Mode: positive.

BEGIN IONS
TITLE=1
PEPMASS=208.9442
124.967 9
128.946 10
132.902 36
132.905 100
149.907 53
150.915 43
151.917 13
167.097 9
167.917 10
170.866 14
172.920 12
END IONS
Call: Reads as inorganic or metal-containing ion. This scan alone may not settle the call. Estimated probability 0.78. It comes off at 29 s. Energy setting: 15.

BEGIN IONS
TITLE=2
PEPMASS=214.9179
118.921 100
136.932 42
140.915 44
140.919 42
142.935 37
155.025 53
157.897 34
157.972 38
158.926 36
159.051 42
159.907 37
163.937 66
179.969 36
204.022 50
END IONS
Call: Reads as inorganic or metal-containing ion. This scan alone may not settle the call. Estimated probability 0.78. It comes off at 31 s. Energy setting: 15.

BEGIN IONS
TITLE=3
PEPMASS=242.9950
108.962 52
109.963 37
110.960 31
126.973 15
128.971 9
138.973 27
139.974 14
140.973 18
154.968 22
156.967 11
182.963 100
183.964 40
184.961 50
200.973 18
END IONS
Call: Reads as inorganic or metal-containing ion. Estimated probability 0.80. It comes off at 35 s. Energy setting: 15.

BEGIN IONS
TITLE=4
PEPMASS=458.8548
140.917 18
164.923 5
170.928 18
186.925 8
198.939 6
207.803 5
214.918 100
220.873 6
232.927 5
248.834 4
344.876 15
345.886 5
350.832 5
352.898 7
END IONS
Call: Reads as inorganic or metal-containing ion. Estimated probability 0.80. It comes off at 36 s. Energy setting: 15.

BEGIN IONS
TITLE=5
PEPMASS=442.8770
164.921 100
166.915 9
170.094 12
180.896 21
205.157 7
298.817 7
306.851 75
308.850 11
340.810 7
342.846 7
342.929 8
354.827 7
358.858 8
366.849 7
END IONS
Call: Reads as inorganic or metal-containing ion. This scan alone may not settle the call. Estimated probability 0.78. It comes off at 36 s. Energy setting: 15.

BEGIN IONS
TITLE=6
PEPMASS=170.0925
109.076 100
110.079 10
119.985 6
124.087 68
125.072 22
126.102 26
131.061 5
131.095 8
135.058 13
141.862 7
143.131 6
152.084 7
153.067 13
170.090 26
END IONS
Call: Likely formula C7H11N3O2 ([M+H]+, ion C7H12N3O2+). This scan alone may not settle the call. Estimated probability 0.83. It comes off at 38 s. Energy setting: 15.
Fragment ions: 109.076 = C6H9N2+ loss of CH3NO2; 124.087 = C6H10N3+ loss of CH2O2; 125.072 = C6H9N2O+ loss of CH3NO; 126.102 = C6H12N3+ loss of CO2; 153.067 = C7H9N2O2+ loss of NH3
Possible structures for C7H11N3O2 [M+H]+ (probability): 1-Methyl-L-histidine, Cn1cnc(CC(N)C(=O)O)c1 0.21; 3-methylhistidine, Cn1cncc1CC(N)C(=O)O 0.03; other 0.76

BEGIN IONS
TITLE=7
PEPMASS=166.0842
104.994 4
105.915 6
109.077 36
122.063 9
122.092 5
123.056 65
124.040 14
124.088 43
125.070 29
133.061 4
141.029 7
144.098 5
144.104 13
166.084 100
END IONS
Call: Best ion formula, uncertain: C7H13NNaO2+. This scan alone may not settle the call. Some main peaks are unassigned, so the spectrum may be mixed. It comes off at 44 s. Energy setting: 15.

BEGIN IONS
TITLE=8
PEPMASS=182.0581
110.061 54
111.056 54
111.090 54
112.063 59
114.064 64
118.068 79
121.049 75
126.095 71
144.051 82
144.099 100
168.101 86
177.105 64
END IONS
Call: Best ion formula, uncertain: C7H13KNO2+. Another ion of the same compound would help confirm this. Some main peaks are unassigned, so the spectrum may be mixed. It comes off at 45 s. Energy setting: 15.

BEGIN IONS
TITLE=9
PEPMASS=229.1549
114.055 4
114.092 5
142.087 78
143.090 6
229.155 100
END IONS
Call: Tentatively Tmap, CC(C(=O)N1CCCC1C(=O)[O-])[N+](C)(C)C (C11H21N2O3, [M]+). Estimated probability 0.69. It comes off at 47 s. Energy setting: 15.
Fragment ions: 114.055 = C5H8NO2+ loss of C6H13NO; 114.092 = C6H12NO+ loss of C5H9NO2; 142.087 = C7H12NO2+ loss of C4H9NO; 229.155 = C11H21N2O3+ precursor
Possible structures (probability): Tmap, CC(C(=O)N1CCCC1C(=O)[O-])[N+](C)(C)C as [M]+ 0.69; C[N+](C)(C)CCC(=O)N1CCCC1C(=O)O as [M]+ (in silico) 0.03; other 0.28

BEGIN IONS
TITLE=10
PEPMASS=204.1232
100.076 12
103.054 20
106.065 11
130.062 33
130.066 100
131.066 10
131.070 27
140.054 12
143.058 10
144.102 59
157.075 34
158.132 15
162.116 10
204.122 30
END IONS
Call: Best ion formula, uncertain: C9H18NO4+. This scan alone may not settle the call. It comes off at 47 s. Energy setting: 15.

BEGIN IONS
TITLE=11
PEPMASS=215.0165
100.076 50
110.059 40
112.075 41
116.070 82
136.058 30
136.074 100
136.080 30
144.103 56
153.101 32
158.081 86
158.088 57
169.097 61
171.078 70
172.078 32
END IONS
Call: Unassigned. It comes off at 48 s. Energy setting: 15.

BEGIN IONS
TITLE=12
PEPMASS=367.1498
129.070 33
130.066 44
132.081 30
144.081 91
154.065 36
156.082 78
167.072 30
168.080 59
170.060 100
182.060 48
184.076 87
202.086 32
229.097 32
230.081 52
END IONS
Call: Possibly a dimer of the ion at 184.076. By mass alone: 156.082 C11H10N+, 144.081 C10H10N+, 132.081 C9H10N+, 130.066 C9H8N+, 129.070 C10H9+. Commonly read as 130.066 (indole methylene), though other structures fit. Ranked ion formulas (unconfirmed): C17H23N2O7+, score 0.42. It comes off at 52 s. Energy setting: 15.

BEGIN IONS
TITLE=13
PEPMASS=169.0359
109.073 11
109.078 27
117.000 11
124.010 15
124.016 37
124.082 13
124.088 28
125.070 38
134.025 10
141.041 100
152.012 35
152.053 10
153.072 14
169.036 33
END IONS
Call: Tentatively Uric acid, O=c1[nH]c(=O)c2[nH]c(O)nc2[nH]1 (C5H4N4O3, [M+H]+). Some main peaks are unassigned, so the spectrum may be mixed. It comes off at 52 s. Energy setting: 15.

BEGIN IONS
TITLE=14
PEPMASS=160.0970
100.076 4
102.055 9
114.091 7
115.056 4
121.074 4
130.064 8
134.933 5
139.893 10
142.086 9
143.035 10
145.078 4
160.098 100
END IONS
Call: Best ion formula, uncertain: C7H14NO3+. It comes off at 53 s. Energy setting: 15.

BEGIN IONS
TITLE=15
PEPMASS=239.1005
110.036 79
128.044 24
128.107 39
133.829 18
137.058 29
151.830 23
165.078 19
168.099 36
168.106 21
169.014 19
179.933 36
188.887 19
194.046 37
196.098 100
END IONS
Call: Ranked ion formulas (unconfirmed): C11H15N2O4+, score 0.10. It comes off at 55 s. Energy setting: 15.

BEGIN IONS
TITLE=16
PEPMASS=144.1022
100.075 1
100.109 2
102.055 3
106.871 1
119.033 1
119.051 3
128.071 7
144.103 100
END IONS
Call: Best ion formula, uncertain: C7H14NO2+. Estimated probability 0.84. It comes off at 60 s. Energy setting: 15.
Fragment ions: 100.075 = C5H10NO+ loss of C2H4O; 102.055 = C4H8NO2+ loss of C3H6; 128.071 = C6H10NO2+ loss of CH4; 144.103 = C7H14NO2+ precursor

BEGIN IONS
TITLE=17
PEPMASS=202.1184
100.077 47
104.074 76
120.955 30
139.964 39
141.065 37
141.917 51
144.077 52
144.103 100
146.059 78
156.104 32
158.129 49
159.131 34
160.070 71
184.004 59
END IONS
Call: Precursor loses CO2 to 158.129. By mass alone: 100.077 C5H10NO+. It comes off at 61 s. Energy setting: 15.

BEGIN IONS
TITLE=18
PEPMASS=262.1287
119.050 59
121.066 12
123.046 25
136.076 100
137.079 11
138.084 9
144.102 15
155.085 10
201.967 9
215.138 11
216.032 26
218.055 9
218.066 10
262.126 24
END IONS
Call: Ranked ion formulas (unconfirmed): C11H20NO6+, score 0.47. It comes off at 62 s. Energy setting: 15.

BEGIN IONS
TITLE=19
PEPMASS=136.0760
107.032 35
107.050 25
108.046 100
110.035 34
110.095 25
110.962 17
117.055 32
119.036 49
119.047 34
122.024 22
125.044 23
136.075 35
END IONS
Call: Best ion formula, uncertain: C8H10NO+. Some main peaks are unassigned, so the spectrum may be mixed. It comes off at 62 s. Energy setting: 15.

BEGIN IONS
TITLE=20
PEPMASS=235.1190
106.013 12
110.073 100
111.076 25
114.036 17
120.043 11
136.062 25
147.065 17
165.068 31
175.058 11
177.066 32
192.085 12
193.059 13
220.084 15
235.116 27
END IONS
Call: Composition C11H15N4O2+; not identified further. This scan alone may not settle the call. It comes off at 65 s. Energy setting: 15.

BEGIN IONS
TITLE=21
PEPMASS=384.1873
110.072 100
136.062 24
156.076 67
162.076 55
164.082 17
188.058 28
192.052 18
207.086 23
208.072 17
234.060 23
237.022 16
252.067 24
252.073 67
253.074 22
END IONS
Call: Unassigned. The spectrum may be mixed. It comes off at 67 s. Energy setting: 15.

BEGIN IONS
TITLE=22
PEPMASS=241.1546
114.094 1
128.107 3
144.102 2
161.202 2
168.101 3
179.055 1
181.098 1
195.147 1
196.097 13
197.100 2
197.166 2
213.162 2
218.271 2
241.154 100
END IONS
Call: Best ion formula, uncertain: C12H21N2O3+. Estimated probability 0.81. It comes off at 72 s. Energy setting: 15.
Fragment ions: 128.107 = C7H14NO+ loss of C5H7NO2; 144.102 = C7H14NO2+ loss of C5H7NO; 168.101 = C9H14NO2+ loss of C3H7NO; 181.098 = C9H13N2O2+ loss of C3H8O; 196.097 = C10H14NO3+ loss of C2H7N; 197.166 = C11H21N2O+ loss of CO2; 241.154 = C12H21N2O3+ precursor

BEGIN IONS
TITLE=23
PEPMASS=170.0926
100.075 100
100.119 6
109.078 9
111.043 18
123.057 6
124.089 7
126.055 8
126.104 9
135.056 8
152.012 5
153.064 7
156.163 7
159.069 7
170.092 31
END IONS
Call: Best ion formula, uncertain: C7H12N3O2+. Estimated probability 0.74. It comes off at 73 s. Energy setting: 15.
Fragment ions: 100.075 = C5H10NO+ loss of C2H2N2O; 111.043 = C6H7O2+ loss of CH5N3; 126.055 = C6H8NO2+ loss of CH4N2; 135.056 = C7H7N2O+ loss of H2O + NH3; 170.092 = C7H12N3O2+ precursor

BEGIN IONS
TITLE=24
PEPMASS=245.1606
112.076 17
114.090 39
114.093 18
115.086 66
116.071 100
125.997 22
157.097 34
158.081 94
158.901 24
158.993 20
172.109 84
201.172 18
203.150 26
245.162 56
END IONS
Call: Best ion formula, uncertain: C10H21N4O3+. This spectrum alone may not be enough to confirm it. Estimated probability 0.75. It comes off at 74 s. Energy setting: 15.
Fragment ions: 112.076 = C6H10NO+ loss of C4H11N3O2; 115.086 = C5H11N2O+ loss of C5H10N2O2; 116.071 = C5H10NO2+ loss of C5H11N3O; 157.097 = C7H13N2O2+ loss of C3H8N2O; 158.081 = C7H12NO3+ loss of C3H9N3; 172.109 = C7H14N3O2+ loss of C3H7NO; 201.172 = C9H21N4O+ loss of CO2; 203.150 = C8H19N4O2+ loss of C2H2O; 245.162 = C10H21N4O3+ precursor

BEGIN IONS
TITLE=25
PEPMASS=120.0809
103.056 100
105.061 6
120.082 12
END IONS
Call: Composition C8H10N+; not identified further. This scan alone may not settle the call. Estimated probability 0.98. It comes off at 75 s. Energy setting: 15.
Fragment ions: 103.056 = C8H7+ loss of NH3; 120.082 = C8H10N+ precursor

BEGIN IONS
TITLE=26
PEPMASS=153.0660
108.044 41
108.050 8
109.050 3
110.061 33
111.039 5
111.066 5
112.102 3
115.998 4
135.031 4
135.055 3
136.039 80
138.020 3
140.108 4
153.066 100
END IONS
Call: [M+H]+ of C7H8N2O2, probably N1-Methyl-2-pyridone-5-carboxamide, Cn1cc(C(N)=O)ccc1=O. Class: Pyridines and derivatives. Estimated probability 0.83. It comes off at 76 s. Energy setting: 15.
Fragment ions: 108.044 = C6H6NO+ loss of CH3NO; 110.061 = C6H8NO+ loss of HNCO; 136.039 = C7H6NO2+ loss of NH3; 153.066 = C7H9N2O2+ precursor
Possible structures for C7H8N2O2 [M+H]+ (probability): N1-Methyl-2-pyridone-5-carboxamide, Cn1cc(C(N)=O)ccc1=O 0.83; other 0.17

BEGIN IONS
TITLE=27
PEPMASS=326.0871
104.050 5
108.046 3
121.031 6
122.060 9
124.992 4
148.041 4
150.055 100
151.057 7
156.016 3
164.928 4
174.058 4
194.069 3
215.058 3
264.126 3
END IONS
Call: Likely formula C14H15NO8 ([M+H]+, ion C14H16NO8+). Estimated probability 0.87. It comes off at 78 s. Energy setting: 15.
Fragment ions: 104.050 = C7H6N+; 122.060 = C7H8NO+; 150.055 = C8H8NO2+ loss of C6H8O6

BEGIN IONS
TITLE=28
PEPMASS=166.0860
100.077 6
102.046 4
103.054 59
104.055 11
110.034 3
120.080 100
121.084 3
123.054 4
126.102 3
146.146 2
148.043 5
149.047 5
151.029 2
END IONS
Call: Likely formula C9H11NO2 ([M+H]+, ion C9H12NO2+). This scan alone may not settle the call. Estimated probability 0.74. It comes off at 80 s. Energy setting: 15.
Fragment ions: 103.054 = C8H7+ loss of CH5NO2; 120.080 = C8H10N+ loss of CH2O2

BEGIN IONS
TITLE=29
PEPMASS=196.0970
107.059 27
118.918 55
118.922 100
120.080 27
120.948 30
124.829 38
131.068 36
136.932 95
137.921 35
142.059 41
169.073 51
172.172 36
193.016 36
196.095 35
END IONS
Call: Best ion formula, uncertain: C10H14NO3+. This scan alone may not settle the call. Some main peaks are unassigned, so the spectrum may be mixed. It comes off at 81 s. Energy setting: 15.

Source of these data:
Mass spectrometer: Waters SYNAPT G2-S
